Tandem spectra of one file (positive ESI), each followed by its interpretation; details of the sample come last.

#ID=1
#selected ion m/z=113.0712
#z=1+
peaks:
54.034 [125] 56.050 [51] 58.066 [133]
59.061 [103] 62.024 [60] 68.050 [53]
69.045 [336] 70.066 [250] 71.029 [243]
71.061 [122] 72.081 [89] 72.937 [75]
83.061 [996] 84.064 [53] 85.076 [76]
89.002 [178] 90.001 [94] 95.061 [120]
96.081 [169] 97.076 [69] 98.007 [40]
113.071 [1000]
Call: C5H9N2O+; most likely C5H8N2O as [M+H]+. No structure assigned. Observed at 499 s.
Peak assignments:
  54.034: C3H4N+ (C2H5NO lost)
  56.050: C3H6N+ (C2H3NO lost)
  58.066: C3H8N+ (C2HNO lost)
  59.061: C2H7N2+ (C3H2O lost)
  68.050: C4H6N+ (CH3NO lost)
  69.045: C3H5N2+ (C2H4O lost)
  70.066: C4H8N+ (HNCO lost)
  71.061: C3H7N2+ (C2H2O lost)
  83.061: C4H7N2+ (CH2O lost)
  85.076: C4H9N2+ (CO lost)
  95.061: C5H7N2+ (H2O lost)
  113.071: C5H9N2O+ (precursor)

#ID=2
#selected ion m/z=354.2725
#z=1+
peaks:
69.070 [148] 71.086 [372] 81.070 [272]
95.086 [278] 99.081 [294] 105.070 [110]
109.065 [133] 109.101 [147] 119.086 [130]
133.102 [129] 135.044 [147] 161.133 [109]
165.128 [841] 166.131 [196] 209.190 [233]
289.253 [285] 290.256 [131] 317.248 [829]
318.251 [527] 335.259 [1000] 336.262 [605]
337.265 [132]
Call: C21H37O4+; most likely C21H36O4 as [M+H]+. No structure assigned. What was isolated is the M+1 isotope of that ion. Observed at 345 s.

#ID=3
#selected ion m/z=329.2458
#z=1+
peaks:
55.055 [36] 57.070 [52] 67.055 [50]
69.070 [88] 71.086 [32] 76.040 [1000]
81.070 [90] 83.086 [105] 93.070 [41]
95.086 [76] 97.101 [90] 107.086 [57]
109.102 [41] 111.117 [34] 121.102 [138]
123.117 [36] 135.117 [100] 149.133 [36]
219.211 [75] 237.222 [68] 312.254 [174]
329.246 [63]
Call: Ion formula probably C20H34NaO2+. This ion alone may not settle the call. Much of the strong signal is not assigned to this ion. Observed at 331 s.

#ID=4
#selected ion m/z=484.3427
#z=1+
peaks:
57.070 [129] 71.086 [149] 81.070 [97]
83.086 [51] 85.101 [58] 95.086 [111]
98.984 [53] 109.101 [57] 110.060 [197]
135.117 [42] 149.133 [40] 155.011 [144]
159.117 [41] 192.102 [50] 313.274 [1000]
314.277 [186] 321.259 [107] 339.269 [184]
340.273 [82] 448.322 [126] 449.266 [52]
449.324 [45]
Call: Ion formula probably C30H46NO4+. This scan alone may not settle the call. Observed at 331 s.
Peak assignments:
  57.070: C4H9+
  71.086: C5H11+
  81.070: C6H9+
  83.086: C6H11+
  85.101: C6H13+
  95.086: C7H11+
  109.101: C8H13+
  110.060: C6H8NO+
  135.117: C10H15+
  159.117: C12H15+
  192.102: C11H14NO2+
  313.274: C19H37O3+ (C11H9NO lost)
  321.259: C24H33+ (C6H13NO4 lost)
  339.269: C24H35O+ (C6H11NO3 lost)
  448.322: C30H42NO2+ (2 H2O lost)

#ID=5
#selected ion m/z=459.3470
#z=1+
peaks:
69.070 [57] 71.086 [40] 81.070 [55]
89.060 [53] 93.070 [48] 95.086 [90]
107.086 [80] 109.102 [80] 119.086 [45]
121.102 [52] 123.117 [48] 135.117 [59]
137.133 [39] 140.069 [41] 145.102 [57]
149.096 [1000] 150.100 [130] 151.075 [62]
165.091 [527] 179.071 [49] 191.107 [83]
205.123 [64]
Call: Composition C29H47O4+; not identified further. This scan alone may not settle the call. Observed at 336 s.
Peak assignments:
  69.070: C5H9+
  71.086: C5H11+
  81.070: C6H9+
  93.070: C7H9+
  95.086: C7H11+
  107.086: C8H11+
  109.102: C8H13+
  119.086: C9H11+
  121.102: C9H13+
  123.117: C9H15+
  135.117: C10H15+
  145.102: C11H13+
  149.096: C10H13O+
  151.075: C9H11O2+
  165.091: C10H13O2+
  179.071: C10H11O3+
  191.107: C12H15O2+
  205.123: C13H17O2+

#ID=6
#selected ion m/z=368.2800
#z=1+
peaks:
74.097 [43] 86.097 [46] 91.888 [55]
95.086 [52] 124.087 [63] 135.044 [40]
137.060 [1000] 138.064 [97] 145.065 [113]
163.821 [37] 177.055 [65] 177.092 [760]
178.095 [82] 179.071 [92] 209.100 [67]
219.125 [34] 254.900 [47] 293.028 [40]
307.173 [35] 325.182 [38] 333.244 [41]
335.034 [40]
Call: Likely 10-Gingerol, CCCCCCCCCC(O)CC(=O)CCc1ccc(O)c(OC)c1 or a close isomer (C21H34O4, [M+NH4]+). Observed at 339 s.
Peak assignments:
  95.086: C7H11+
  135.044: C8H7O2+
  137.060: C8H9O2+
  145.065: C10H9O+
  177.055: C10H9O3+ (C11H29NO lost)
  177.092: C11H13O2+ (C10H25NO2 lost)
  179.071: C10H11O3+ (C11H27NO lost)
  333.244: C21H33O3+ (H2O + NH3 lost)
Chance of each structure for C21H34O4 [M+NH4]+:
  10-Gingerol, CCCCCCCCCC(O)CC(=O)CCc1ccc(O)c(OC)c1 (80%)
  something else (20%)

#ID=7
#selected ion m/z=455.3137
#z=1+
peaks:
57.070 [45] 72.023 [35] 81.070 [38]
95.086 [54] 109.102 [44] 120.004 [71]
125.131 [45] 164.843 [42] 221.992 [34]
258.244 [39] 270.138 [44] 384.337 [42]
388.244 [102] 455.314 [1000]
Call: Composition C27H44NaO4+; not identified further. This ion alone may not settle the call. Observed at 350 s.

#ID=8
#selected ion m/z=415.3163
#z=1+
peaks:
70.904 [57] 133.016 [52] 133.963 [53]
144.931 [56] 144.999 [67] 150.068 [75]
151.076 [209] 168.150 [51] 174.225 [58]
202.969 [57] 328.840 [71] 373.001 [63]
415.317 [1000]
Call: Small ions: 168.150 C9H18N3+, 151.076 C9H11O2+. No confident formula. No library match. Observed at 474 s.

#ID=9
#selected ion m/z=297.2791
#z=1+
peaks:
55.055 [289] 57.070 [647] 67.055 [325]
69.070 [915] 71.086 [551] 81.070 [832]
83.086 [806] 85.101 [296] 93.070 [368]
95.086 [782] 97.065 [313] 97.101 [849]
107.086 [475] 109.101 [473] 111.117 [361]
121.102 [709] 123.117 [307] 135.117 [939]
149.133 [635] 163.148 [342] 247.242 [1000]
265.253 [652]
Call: Tentatively the lipid FA 18:1 methyl ester (C19H36O2, [M+H]+). Observed at 403 s.
Peak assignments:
  55.055: C4H7+
  57.070: C4H9+
  67.055: C5H7+
  69.070: C5H9+
  71.086: C5H11+
  81.070: C6H9+
  83.086: C6H11+
  85.101: C6H13+
  93.070: C7H9+
  95.086: C7H11+
  97.065: C6H9O+
  97.101: C7H13+
  107.086: C8H11+ (C11H26O2 lost)
  109.101: C8H13+ (C11H24O2 lost)
  111.117: C8H15+ (C11H22O2 lost)
  121.102: C9H13+ (C10H24O2 lost)
  123.117: C9H15+ (C10H22O2 lost)
  135.117: C10H15+ (C9H22O2 lost)
  149.133: C11H17+ (C8H20O2 lost)
  163.148: C12H19+ (C7H18O2 lost)
  247.242: C18H31+ (CH6O2 lost)
  265.253: C18H33O+ (CH4O lost)

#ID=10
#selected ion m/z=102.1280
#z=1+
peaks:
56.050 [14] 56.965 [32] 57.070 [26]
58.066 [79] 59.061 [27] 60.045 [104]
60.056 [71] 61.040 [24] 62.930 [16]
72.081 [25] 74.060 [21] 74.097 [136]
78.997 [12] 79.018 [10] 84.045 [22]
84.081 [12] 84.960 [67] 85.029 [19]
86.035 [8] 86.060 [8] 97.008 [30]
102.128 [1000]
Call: C6H16N+; most likely C6H15N as [M+H]+. No structure assigned. Observed at 542 s.

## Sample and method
Organism: Homo sapiens
MS platform: Q Exactive
Method: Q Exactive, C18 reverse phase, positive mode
Extract: methanol-water (1:1)
Material form: aqueous
Material: feces
Treatment: vegan diet
Data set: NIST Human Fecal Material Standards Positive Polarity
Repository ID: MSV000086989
